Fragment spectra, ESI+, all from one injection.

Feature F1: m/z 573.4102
317.1731   100 [C17H26NaO4+] | 573.4137   73 [C33H58NaO6+ (precursor)]
279.1971   34 [C17H27O3+] | 319.1869   18 [C17H28NaO4+]
167.1054   13 [C10H15O2+] | 318.1713   10
261.1917   9 | 411.3625   8 [C29H47O+]
297.2122   7 | 246.1588   7
315.1636   7 | 261.1489   6 [C16H21O3+]
295.1902   6 [C17H27O4+] | 181.1227   6 [C11H17O2+]
537.4185   6 [C32H57O6+ (loss of CHNa)] | 215.1500   6
187.1066   5 | 259.1200   5
107.0817   5 | 163.1171   5
571.3995   5 | 280.1944   5
Assignment: Best ion formula, uncertain: C33H58NaO6+. This scan alone may not settle the call. Confidence 0.74. Observed at 528 s.

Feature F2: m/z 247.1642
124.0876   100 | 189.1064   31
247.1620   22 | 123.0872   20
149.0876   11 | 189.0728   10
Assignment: Best ion formula, uncertain: C11H23N2O4+. This scan alone may not settle the call. Confidence 0.74. Observed at 529 s.

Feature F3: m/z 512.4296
211.1333   100 [C12H19O3+] | 212.1400   18
193.1233   14 [C12H17O2+] | 175.1120   10 [C12H15O+]
195.1404   8 | 99.0441   8 [C5H7O2+]
105.0660   4 | 107.0874   4
133.0999   3
Assignment: Best ion formula, uncertain: C30H58NO5+. Confidence 0.57. Observed at 533 s.

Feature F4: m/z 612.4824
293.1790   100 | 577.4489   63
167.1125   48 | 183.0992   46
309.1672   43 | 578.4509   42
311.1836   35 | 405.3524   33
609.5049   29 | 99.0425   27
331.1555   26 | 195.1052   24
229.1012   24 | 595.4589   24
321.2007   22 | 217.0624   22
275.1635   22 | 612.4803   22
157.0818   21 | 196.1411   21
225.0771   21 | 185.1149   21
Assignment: Best ion formula, uncertain: C35H66NO7+. Observed at 534 s.

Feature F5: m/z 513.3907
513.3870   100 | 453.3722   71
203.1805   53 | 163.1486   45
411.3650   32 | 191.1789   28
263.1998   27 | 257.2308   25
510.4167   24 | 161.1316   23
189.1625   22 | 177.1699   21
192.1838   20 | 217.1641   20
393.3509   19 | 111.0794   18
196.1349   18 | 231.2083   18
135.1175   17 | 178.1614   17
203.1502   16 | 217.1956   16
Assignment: Neutral losses: C2H4O2 to 453.3722. Low-mass fragments fit 163.1486 C12H19+, 135.1175 C10H15+. Formula: undetermined. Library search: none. Observed at 540 s.

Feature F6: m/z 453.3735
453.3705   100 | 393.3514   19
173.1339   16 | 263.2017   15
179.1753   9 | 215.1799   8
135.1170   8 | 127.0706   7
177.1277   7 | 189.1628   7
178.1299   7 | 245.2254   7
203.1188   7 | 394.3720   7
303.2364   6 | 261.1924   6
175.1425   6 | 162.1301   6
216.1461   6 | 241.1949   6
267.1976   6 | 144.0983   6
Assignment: Best ion formula, uncertain: C31H49O2+. Observed at 541 s.

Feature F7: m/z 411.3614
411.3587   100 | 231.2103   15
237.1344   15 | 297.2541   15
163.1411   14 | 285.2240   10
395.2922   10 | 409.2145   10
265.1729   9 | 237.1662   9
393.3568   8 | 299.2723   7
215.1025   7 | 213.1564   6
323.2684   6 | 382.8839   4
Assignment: Best ion formula, uncertain: C29H47O+. Observed at 542 s.

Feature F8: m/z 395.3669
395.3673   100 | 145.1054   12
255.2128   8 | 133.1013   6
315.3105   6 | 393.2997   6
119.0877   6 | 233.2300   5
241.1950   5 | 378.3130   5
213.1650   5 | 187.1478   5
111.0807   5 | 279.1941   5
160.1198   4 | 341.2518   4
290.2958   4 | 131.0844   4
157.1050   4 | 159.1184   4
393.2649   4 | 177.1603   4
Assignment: Best ion formula, uncertain: C29H47+. This scan alone may not settle the call. Observed at 549 s.

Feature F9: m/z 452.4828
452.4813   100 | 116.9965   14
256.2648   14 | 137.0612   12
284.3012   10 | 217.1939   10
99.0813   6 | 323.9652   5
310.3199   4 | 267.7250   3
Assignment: The ion is C30H62NO+. This scan alone may not settle the call. Observed at 554 s.

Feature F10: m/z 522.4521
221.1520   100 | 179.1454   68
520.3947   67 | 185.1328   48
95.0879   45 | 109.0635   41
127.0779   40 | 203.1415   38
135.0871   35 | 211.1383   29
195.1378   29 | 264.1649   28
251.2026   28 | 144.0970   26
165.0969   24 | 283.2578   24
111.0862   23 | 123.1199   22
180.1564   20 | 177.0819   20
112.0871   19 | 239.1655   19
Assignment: Formula: undetermined. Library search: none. Observed at 556 s.

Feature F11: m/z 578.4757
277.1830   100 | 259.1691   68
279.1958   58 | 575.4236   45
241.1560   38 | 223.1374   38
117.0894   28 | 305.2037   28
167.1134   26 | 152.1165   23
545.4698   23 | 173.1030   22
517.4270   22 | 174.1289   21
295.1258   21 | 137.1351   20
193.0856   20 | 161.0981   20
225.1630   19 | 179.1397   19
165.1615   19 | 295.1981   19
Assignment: Best ion formula, uncertain: C35H64NO5+. Observed at 557 s.

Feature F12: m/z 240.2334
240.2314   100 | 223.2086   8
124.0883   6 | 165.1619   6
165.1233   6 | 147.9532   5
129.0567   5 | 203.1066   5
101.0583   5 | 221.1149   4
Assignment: Best ion formula, uncertain: C15H30NO+. This scan alone may not settle the call. Observed at 562 s.

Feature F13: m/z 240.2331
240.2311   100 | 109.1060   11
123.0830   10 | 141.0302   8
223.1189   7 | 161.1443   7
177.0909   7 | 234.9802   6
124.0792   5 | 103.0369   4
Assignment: Best ion formula, uncertain: C15H30NO+. This scan alone may not settle the call. Observed at 591 s.

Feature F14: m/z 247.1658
247.1660   100 [C12H19N6+ (precursor)] | 124.0869   93 [C6H10N3+]
206.0434   23 | 125.0887   22
148.0849   16 | 166.1210   14
206.1291   13 | 202.1038   12
211.1363   9 | 165.1110   7
Assignment: The ion is C12H19N6+. This scan alone may not settle the call. Confidence 0.92. Observed at 594 s.

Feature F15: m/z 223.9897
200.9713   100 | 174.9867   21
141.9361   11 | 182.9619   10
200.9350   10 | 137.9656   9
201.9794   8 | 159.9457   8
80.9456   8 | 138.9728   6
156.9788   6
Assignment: Reads as inorganic or metal-containing ion. Confidence 0.80. Observed at 595 s.

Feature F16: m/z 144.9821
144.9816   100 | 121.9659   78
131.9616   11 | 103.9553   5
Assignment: Reads as inorganic or metal-containing ion. Confidence 0.80. Observed at 595 s.

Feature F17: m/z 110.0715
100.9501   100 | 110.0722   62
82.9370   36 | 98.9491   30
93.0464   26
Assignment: C5H8N3+; most likely C5H7N3 as [M+H]+. No structure assigned. Much of the strong signal is not assigned to this ion. Observed at 596 s.

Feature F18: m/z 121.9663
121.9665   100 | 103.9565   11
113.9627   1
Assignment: Reads as inorganic or metal-containing ion. Confidence 0.80. Observed at 597 s.

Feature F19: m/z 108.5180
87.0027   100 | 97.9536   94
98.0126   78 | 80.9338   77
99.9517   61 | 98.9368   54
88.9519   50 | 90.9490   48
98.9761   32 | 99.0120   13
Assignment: Reads as inorganic or metal-containing ion. This scan alone may not settle the call. Confidence 0.73. Observed at 600 s.

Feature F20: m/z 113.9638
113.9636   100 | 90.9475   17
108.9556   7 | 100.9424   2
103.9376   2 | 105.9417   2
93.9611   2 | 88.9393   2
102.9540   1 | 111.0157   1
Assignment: Reads as inorganic or metal-containing ion. Confidence 0.80. Observed at 600 s.

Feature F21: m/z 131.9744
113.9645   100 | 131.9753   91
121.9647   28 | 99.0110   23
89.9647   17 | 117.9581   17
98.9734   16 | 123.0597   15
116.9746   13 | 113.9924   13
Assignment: Reads as iron adduct ion (FeC2H6NO2+). This scan alone may not settle the call. Confidence 0.92. Observed at 600 s.

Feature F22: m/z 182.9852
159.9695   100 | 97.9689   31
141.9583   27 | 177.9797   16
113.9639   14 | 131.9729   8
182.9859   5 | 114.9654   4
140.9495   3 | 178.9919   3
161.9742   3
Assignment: Reads as inorganic or metal-containing ion. Confidence 0.80. Observed at 600 s.

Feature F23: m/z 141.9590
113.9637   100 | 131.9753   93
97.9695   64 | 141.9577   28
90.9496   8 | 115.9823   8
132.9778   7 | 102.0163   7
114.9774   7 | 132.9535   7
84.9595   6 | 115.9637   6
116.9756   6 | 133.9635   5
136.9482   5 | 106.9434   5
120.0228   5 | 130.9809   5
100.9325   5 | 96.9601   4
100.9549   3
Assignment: Reads as inorganic or metal-containing ion. Confidence 0.80. Observed at 601 s.

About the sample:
Mass spectrometer: maXis
Run type: blank
Project: Colgate facial cleanser longitudinal study Skin samples
Keywords: Facial cleanser, skin, temporal
